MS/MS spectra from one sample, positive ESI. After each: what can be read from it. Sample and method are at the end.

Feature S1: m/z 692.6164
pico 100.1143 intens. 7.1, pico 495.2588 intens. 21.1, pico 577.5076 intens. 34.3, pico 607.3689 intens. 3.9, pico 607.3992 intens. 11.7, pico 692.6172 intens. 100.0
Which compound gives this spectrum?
The ion is C43H82NO5+. A better scan would help confirm this. RT = 7.6 min

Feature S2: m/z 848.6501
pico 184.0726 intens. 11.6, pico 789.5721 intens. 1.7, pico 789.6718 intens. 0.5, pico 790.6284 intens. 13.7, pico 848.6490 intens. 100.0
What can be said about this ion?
Ion formula probably C50H91NO7P+. RT = 7.6 min.
Annotated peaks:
- 848.6490: C50H91NO7P+ precursor
- 790.6284: C48H87O6P+•
- 184.0726: C5H15NO4P+

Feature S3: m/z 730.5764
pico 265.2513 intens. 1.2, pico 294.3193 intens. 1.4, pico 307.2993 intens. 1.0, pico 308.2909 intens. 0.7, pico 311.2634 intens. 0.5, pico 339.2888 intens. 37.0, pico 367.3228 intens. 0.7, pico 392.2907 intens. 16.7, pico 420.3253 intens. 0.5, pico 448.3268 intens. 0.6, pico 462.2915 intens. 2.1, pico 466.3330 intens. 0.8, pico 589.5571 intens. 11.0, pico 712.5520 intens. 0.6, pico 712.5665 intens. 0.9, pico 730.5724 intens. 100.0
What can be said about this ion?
Tentatively the lipid PE O-36:2 (C41H80NO7P, [M+H]+). RT = 7.6 min.
Annotated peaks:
- 730.5724: C41H81NO7P+ precursor
- 589.5571: C39H73O3+ (loss of C2H8NO4P)
- 392.2907: C20H43NO4P+
- 339.2888: C21H39O3+

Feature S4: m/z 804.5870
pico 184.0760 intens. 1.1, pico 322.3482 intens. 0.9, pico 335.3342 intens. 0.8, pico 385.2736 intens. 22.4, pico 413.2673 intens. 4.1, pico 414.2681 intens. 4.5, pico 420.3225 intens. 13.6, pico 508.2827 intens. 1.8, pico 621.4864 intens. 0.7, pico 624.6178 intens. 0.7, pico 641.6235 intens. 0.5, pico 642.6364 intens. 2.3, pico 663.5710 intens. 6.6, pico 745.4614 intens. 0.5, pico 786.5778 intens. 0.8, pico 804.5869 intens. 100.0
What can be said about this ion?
Probably PE O-42:7, C47H82NO7P, as [M+H]+. RT = 7.7 min.
Annotated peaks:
- 804.5869: C47H83NO7P+ precursor
- 663.5710: C45H75O3+ (loss of C2H8NO4P)
- 508.2827: C27H43NO6P+
- 420.3225: C22H47NO4P+
- 322.3482: C22H44N+
- 184.0760: C12H10NO+

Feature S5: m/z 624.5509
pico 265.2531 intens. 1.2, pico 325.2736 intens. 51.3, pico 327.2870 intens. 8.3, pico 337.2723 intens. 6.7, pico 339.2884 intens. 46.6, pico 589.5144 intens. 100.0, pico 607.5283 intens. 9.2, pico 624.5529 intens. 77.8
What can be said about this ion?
The ion is C38H74NO5+. RT = 7.8 min

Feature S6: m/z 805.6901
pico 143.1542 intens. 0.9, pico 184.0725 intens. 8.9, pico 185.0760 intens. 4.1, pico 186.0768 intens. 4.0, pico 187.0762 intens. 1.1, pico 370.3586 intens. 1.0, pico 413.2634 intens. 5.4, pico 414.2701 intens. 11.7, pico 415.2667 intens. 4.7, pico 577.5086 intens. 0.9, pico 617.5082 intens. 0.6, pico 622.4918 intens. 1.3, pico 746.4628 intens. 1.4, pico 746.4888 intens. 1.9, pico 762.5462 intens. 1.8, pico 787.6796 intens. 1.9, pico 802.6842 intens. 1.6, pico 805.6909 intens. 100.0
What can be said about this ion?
Precursor loses H2O to 787.6796. Small ions: 143.1542 C8H19N2+. RT = 7.9 min

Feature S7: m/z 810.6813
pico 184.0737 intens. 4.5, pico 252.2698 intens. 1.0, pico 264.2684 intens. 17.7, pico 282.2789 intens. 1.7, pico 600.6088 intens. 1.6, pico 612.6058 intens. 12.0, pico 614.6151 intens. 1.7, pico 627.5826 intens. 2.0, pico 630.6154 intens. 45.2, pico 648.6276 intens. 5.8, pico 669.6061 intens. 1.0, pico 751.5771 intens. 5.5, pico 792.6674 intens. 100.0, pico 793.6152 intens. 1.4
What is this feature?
Tentatively the lipid HexCer 42:2;O2 (C48H91NO8, [M+H]+). RT = 7.9 min.
Annotated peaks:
- 792.6674: C48H90NO7+ (loss of H2O)
- 648.6276: C42H82NO3+ (loss of C6H10O5)
- 630.6154: C42H80NO2+ (loss of C6H12O6)
- 612.6058: C42H78NO+ (loss of C6H14O7)
- 264.2684: C18H34N+

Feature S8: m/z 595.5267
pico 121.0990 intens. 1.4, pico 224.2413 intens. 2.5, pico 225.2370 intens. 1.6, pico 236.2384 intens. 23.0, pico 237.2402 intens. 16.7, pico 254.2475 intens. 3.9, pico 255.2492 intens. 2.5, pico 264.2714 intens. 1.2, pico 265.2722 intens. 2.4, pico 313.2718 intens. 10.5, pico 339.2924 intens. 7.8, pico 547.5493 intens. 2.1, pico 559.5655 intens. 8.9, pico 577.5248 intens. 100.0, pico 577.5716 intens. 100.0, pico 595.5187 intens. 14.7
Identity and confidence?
Ion formula probably C37H71O5+. Another ion of the same compound would help confirm this. RT = 8.0 min

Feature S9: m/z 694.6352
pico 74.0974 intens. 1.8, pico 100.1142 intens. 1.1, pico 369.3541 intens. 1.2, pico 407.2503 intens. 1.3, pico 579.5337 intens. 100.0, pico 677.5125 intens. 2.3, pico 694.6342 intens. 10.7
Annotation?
Ion formula probably C43H84NO5+. RT = 8.0 min.
Annotated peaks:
- 694.6342: C43H84NO5+ precursor
- 579.5337: C37H71O4+ (loss of C6H13NO)

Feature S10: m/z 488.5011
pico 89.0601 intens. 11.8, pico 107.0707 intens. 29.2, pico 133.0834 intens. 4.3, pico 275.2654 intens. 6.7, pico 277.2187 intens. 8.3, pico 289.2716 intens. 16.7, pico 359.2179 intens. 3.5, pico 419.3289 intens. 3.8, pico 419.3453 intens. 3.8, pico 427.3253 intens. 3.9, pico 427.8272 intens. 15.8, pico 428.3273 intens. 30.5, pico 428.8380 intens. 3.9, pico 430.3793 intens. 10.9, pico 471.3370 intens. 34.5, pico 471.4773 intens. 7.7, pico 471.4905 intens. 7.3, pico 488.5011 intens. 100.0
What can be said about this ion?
Ion formula probably C30H66NO3+. RT = 8.1 min

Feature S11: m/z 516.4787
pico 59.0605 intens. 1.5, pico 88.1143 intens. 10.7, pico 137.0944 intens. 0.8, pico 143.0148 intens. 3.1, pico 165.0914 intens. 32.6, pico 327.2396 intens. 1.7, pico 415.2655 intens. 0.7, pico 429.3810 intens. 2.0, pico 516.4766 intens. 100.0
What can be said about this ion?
Ion formula probably C34H62NO2+. A better scan would help confirm this. RT = 8.1 min.
Annotated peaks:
- 516.4766: C34H62NO2+ precursor
- 165.0914: C10H13O2+

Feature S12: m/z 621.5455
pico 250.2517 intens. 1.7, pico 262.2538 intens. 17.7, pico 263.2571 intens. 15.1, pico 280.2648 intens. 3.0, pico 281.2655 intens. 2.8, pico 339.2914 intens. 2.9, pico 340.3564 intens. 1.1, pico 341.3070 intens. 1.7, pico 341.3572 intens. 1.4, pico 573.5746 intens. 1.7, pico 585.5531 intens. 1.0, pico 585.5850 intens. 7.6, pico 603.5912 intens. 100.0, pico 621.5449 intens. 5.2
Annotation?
Ion formula probably C39H73O5+. Much of the strong signal is not assigned to this ion. RT = 8.1 min

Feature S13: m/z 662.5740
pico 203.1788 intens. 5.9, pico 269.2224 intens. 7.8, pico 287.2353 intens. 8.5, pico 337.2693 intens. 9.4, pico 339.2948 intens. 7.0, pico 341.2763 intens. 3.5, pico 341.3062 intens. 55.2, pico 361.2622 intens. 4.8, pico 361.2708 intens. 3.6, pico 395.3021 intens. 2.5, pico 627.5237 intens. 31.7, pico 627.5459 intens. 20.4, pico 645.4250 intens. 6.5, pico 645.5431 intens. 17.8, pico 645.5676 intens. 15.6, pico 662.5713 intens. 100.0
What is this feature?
The ion is C41H76NO5+. Class: Glycerolipids. A better scan would help confirm this. RT = 8.1 min.
Annotated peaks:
- 662.5713: C41H76NO5+ precursor
- 645.5676: C41H75NO4+•
- 645.5431: C41H73O5+ (loss of NH3)
- 341.3062: C21H41O3+
- 287.2353: C20H31O+
- 203.1788: C15H23+

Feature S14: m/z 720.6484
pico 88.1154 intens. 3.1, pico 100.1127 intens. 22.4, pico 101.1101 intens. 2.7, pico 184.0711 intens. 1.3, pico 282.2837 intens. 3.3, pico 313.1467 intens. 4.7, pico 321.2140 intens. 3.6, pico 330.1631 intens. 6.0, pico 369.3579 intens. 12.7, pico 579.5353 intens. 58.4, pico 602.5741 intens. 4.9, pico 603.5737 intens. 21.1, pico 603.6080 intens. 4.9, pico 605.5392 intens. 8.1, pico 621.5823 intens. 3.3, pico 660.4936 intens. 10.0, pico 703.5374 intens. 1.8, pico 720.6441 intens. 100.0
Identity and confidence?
Ion formula probably C45H86NO5+. RT = 8.1 min.
Annotated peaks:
- 720.6441: C45H86NO5+ precursor
- 621.5823: C40H77O4+ (loss of C5H9NO)
- 605.5392: C38H71NO4+•
- 603.6080: C41H79O2+ (loss of C4H7NO3)
- 602.5741: C36H76NO5+ (loss of C9H10)
- 579.5353: C37H71O4+ (loss of C8H15NO)
- 100.1127: C6H14N+

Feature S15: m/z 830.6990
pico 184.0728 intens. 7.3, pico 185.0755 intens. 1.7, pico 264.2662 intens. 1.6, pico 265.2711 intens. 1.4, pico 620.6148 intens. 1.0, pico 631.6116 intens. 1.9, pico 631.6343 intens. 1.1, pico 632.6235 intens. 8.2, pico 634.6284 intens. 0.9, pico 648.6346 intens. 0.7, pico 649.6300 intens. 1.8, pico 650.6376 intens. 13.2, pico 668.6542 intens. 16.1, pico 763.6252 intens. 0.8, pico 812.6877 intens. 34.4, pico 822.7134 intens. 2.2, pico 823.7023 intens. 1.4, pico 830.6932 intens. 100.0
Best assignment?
Precursor loses H2O to 812.6877, C6H12O6 to 650.6376. RT = 8.2 min

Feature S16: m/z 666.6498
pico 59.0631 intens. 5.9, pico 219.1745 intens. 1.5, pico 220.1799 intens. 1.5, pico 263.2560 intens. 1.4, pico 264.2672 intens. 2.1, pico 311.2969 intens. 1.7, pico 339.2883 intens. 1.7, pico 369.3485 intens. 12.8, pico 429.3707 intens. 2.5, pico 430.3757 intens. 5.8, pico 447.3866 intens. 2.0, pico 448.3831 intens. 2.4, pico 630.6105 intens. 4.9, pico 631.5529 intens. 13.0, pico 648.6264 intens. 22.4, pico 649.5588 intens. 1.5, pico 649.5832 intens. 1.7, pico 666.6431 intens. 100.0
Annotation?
Reads as inorganic or metal-containing ion. A better scan would help confirm this. RT = 8.3 min

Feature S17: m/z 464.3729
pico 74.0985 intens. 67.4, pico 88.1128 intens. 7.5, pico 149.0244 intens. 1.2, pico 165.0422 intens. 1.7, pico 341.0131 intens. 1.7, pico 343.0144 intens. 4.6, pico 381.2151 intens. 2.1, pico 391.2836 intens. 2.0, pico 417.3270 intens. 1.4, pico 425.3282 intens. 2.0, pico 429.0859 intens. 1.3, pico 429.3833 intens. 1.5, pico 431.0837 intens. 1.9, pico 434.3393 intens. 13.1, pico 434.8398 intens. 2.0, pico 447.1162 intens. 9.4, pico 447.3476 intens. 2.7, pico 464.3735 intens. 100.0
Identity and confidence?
Ion formula probably C28H50NO4+. A better scan would help confirm this. RT = 8.3 min

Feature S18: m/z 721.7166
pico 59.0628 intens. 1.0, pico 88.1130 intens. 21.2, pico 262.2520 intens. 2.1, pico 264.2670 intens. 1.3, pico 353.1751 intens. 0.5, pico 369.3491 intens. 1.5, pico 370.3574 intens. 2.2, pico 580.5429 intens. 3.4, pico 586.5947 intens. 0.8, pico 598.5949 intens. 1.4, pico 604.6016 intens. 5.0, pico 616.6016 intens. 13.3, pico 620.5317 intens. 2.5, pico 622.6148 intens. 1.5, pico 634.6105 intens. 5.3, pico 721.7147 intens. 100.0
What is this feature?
Small ions: 88.1130 C5H14N+. Formula candidates: C46H93N2O3+ 0.18. RT = 8.3 min

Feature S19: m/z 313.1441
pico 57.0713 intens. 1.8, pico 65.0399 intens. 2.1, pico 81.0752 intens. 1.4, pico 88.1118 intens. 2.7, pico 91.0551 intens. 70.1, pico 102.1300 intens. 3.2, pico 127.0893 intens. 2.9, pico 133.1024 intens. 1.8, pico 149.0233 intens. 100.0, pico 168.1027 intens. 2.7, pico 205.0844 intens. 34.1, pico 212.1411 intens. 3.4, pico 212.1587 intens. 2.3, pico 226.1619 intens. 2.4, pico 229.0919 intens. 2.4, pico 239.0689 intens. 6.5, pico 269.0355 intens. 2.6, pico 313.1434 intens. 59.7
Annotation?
[M+H]+ of C19H20O4; probably Benzyl butyl phthalate, CCCCOC(=O)c1ccccc1C(=O)OCc1ccccc1 or a near isomer. Class: Benzene and substituted derivatives. RT = 8.4 min.
Annotated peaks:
- 313.1434: C19H21O4+ precursor
- 239.0689: C15H11O3+ (loss of C4H10O)
- 149.0233: C8H5O3+ (loss of C11H16O)
- 91.0551: C7H7+
Chance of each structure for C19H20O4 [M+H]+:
- Benzyl butyl phthalate, CCCCOC(=O)c1ccccc1C(=O)OCc1ccccc1: 45%
- something else: 55%

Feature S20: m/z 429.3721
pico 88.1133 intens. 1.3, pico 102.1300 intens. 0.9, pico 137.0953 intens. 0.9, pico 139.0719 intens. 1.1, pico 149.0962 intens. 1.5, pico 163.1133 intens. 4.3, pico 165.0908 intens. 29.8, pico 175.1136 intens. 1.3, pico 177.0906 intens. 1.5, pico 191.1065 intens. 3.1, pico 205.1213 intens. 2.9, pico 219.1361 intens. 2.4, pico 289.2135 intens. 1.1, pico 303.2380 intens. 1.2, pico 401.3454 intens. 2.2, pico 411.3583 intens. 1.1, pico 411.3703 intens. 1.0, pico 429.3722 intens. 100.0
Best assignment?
The ion is C29H49O2+. A better scan would help confirm this. RT = 8.4 min.
Annotated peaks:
- 429.3722: C29H49O2+ precursor
- 205.1213: C13H17O2+
- 191.1065: C12H15O2+
- 177.0906: C11H13O2+
- 165.0908: C10H13O2+
- 149.0962: C10H13O+

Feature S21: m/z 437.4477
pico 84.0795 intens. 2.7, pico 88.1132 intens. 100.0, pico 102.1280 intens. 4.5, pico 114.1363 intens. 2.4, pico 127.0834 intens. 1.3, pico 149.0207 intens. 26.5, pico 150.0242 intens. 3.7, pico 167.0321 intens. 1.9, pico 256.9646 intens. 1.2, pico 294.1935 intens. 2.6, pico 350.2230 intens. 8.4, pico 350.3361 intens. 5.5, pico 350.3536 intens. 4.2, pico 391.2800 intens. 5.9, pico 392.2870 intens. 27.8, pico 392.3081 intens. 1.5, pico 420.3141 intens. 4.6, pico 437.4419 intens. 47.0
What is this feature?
Small ions: 88.1132 C5H14N+. Formula candidates: C28H57N2O+ 0.13. RT = 8.4 min

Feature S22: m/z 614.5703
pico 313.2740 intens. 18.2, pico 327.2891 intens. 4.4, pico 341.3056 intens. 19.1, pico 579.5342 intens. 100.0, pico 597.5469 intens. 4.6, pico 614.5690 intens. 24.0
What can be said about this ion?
C37H76NO5+; most likely C37H72O5 as [M+NH4]+. No structure assigned. Class: Glycerolipids. RT = 8.4 min.
Annotated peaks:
- 614.5690: C37H76NO5+ precursor
- 597.5469: C37H73O5+ (loss of NH3)
- 579.5342: C37H71O4+ (loss of H2O + NH3)
- 341.3056: C21H41O3+
- 327.2891: C20H39O3+
- 313.2740: C19H37O3+

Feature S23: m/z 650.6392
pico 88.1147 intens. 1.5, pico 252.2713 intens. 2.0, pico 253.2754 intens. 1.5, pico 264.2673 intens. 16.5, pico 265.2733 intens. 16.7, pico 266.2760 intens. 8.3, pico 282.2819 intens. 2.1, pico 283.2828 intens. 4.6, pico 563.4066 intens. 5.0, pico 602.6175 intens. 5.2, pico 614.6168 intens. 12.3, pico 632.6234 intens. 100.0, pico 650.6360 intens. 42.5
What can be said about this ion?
Ion formula probably C42H84NO3+. A better scan would help confirm this. RT = 8.4 min

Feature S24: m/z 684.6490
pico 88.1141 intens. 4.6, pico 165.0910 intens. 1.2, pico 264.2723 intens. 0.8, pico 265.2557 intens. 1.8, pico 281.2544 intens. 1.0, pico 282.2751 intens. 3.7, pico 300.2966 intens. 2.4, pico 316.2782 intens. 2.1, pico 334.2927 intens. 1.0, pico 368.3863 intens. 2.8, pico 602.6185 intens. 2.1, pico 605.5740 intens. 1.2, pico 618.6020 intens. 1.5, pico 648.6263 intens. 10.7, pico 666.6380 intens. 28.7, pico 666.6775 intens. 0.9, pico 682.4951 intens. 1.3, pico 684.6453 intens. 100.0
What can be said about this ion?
Tentatively the lipid Cer 42:0;O4 (C42H85NO5, [M+H]+). A better scan would help confirm this. RT = 8.4 min.
Annotated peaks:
- 684.6453: C42H86NO5+ precursor
- 666.6380: C42H84NO4+ (loss of H2O)
- 648.6263: C42H82NO3+ (loss of 2 H2O)
- 368.3863: C24H50NO+
- 165.0910: C10H13O2+

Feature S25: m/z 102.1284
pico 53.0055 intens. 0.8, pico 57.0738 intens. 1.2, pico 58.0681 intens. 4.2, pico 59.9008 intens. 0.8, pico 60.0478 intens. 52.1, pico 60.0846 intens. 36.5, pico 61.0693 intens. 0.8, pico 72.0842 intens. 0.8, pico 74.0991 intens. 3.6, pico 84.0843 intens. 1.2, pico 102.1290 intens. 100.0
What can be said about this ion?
Ion formula probably C6H16N+. RT = 8.4 min

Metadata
Species: Homo sapiens
This injection: treatment: rest; clinical group: scleroderma, high risk, normal pulmonary pressures; method: reversed-phase LC-MS, positive mode, QTOF; material: plasma
Title: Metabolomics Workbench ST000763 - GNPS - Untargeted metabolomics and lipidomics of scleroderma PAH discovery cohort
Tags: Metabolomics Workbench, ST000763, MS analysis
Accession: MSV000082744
